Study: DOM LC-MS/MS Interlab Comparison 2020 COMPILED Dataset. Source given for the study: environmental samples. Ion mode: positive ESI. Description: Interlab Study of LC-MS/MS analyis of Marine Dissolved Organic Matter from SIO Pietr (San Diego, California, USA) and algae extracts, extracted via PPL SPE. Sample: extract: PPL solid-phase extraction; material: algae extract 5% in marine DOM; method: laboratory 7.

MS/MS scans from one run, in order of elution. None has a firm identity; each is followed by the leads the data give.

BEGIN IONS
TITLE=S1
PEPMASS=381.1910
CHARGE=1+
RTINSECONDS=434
381.1914 100 precursor
363.1831 60
349.1279 82
303.1226 75
289.1068 66
285.1482 68
261.1115 75
243.1011 84
215.1072 67 C14H15O2+
173.0962 60 C12H13O+
END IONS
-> Ion C20H29O7+, likely [M+H]+ of C20H28O7; structure open. Confidence 0.93.

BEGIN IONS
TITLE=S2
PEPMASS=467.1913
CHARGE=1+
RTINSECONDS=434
467.1915 100 precursor
435.1658 15 C22H27O9+ (CH4O lost)
389.1603 14 C21H25O7+ (C2H6O3 lost)
357.1320 14
329.1378 13
297.1115 12
211.1120 12 C15H15O+
123.0808 12 C8H11O+
109.0648 14 C7H9O+
95.0496 14 C6H7O+
END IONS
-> Tentative composition C23H31O10+. Confidence 0.85.

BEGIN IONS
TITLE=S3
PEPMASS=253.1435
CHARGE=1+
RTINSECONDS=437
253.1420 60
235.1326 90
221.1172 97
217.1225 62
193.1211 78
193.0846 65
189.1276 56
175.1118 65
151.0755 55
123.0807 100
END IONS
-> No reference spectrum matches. No confident formula. Mass differences fit H2O to 235.1326, CH4O to 221.1172, 2 H2O to 217.1225, CH2O2 + H2O to 189.1276. Low-mass fragments fit 123.0807 C8H11O+.

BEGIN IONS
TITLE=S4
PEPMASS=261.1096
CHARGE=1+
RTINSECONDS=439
261.1102 100 precursor
243.1383 15
215.1431 12
215.1071 14
212.1365 15
201.1275 21
201.0910 23 C13H13O2+ (H5NaO2 lost)
187.1118 15 C13H15O+ (H3NaO3 lost)
173.0961 16 C12H13O+ (CH5NaO3 lost)
159.1171 12 C12H15+
END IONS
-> Tentative composition C13H18NaO4+. Confidence 0.77.

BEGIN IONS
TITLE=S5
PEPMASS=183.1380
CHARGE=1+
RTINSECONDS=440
159.9693 41
131.9744 100
123.0807 82 C8H11O+ (C3H8O lost)
113.9640 77
109.1015 34 C8H13+ (C3H6O2 lost)
109.0651 64 C7H9O+ (C4H10O lost)
107.0859 31 C8H11+ (C3H8O2 lost)
95.0860 47 C7H11+ (C4H8O2 lost)
81.0705 54 C6H9+
57.0343 43 C3H5O+
END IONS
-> Ion C11H19O2+, likely [M+H]+ of C11H18O2; structure open. Confidence 0.75.

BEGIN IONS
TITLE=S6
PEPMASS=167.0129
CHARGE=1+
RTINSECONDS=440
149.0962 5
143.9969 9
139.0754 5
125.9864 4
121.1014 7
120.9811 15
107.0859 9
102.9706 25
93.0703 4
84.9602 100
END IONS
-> Reads as inorganic or metal-containing ion. Confidence 0.80.

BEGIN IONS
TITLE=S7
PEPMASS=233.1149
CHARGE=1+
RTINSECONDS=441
233.1155 100 precursor
215.1067 15
187.1120 16
173.1326 22
173.0963 36 C12H13O+ (H5NaO2 lost)
173.0600 12
159.1169 21 C12H15+ (H3NaO3 lost)
159.0807 13 C11H11O+ (CH7NaO2 lost)
145.1014 22 C11H13+ (CH5NaO3 lost)
131.0856 14 C10H11+
END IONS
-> Ion C12H18NaO3+, likely [M+Na]+ of C12H18O3; structure open. Confidence 0.78.

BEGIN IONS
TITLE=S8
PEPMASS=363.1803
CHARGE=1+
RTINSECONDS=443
363.1798 100 precursor
345.1700 32 C20H25O5+ (H2O lost)
303.1593 30 C18H23O4+ (C2H4O2 lost)
285.1482 27
271.1331 22 C17H19O3+ (C3H8O3 lost)
257.1535 24 C17H21O2+
257.1172 25 C16H17O3+
243.1014 22 C15H15O3+
229.1226 24 C15H17O2+
215.1070 25 C14H15O2+
END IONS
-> Ion C20H27O6+, likely [M+H]+ of C20H26O6; structure open. Confidence 0.84.

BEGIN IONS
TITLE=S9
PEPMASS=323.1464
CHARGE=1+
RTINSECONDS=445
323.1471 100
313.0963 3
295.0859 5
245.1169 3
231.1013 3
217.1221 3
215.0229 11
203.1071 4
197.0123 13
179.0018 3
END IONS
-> Tentative composition C15H24NaO6+.

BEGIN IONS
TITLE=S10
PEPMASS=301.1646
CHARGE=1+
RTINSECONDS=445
286.0474 47
255.1383 47
251.1276 100 C14H19O4+ (CH6O2 lost)
241.1227 65
219.1014 49 C13H15O3+ (C2H10O3 lost)
213.1273 43
209.1169 45
191.1067 67 C12H15O2+
177.0911 65
105.0339 44 C7H5O+
END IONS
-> Tentative composition C15H25O6+. Confidence 0.66.
Candidates for C15H24O6 [M+H]+, with the chance of each: 12-methoxy-3-methoxycarbonyl-12-oxododec-3-enoic acid, COC(=O)CCCCCCCC=C(CC(=O)O)C(=O)OC 0.05; trimethyl (E)-4-methyloct-4-ene-1,1,8-tricarboxylate, COC(=O)CCCC=C(C)CCC(C(=O)OC)C(=O)OC 0.04; 9,10-bis(methoxycarbonyl)undec-10-enoic acid, C=C(C(=O)OC)C(CCCCCCCC(=O)O)C(=O)OC 0.04; something else 0.87

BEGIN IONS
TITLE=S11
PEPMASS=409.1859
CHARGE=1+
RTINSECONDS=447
409.1859 100 precursor
391.1752 23 C21H27O7+ (H2O lost)
377.1637 25
349.1669 22
331.1535 36
317.1376 23
313.1428 26
299.1277 24
271.1327 29
215.1067 23 C14H15O2+
END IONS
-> Ion C21H29O8+, likely [M+H]+ of C21H28O8; structure open. Confidence 0.95.

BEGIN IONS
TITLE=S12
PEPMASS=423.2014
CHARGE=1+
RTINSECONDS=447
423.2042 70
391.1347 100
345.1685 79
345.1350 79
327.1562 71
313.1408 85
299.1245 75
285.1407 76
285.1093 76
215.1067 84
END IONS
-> Ion C22H31O8+, likely [M+H]+ of C22H30O8; structure open.

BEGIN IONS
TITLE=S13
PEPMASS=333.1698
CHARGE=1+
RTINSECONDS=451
333.1689 100 precursor
315.1590 33
287.1638 27
273.1486 27 C17H21O3+ (C2H4O2 lost)
273.1123 26 C16H17O4+ (C3H8O lost)
255.1378 31 C17H19O2+ (C2H6O3 lost)
227.1427 23
227.1070 23 C15H15O2+
213.1273 24 C15H17O+
213.0917 24 C14H13O2+
END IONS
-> Composition C19H25O5+; not identified further. Confidence 1.00.

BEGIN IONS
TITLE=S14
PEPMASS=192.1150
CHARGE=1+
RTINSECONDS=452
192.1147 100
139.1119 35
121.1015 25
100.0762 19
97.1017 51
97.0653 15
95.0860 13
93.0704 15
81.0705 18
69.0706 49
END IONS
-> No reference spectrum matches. No confident formula. Low-mass fragments fit 139.1119 C9H15O+, 121.1015 C9H13+, 100.0762 C5H10NO+, 97.1017 C7H13+, 97.0653 C6H9O+, 95.0860 C7H11+, 93.0704 C7H9+, 81.0705 C6H9+, 69.0706 C5H9+.

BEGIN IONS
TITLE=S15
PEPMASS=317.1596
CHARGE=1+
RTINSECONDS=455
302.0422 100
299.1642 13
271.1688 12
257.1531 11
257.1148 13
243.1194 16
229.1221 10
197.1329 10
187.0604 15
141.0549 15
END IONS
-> Composition C15H25O7+; not identified further. A better scan would help confirm this.
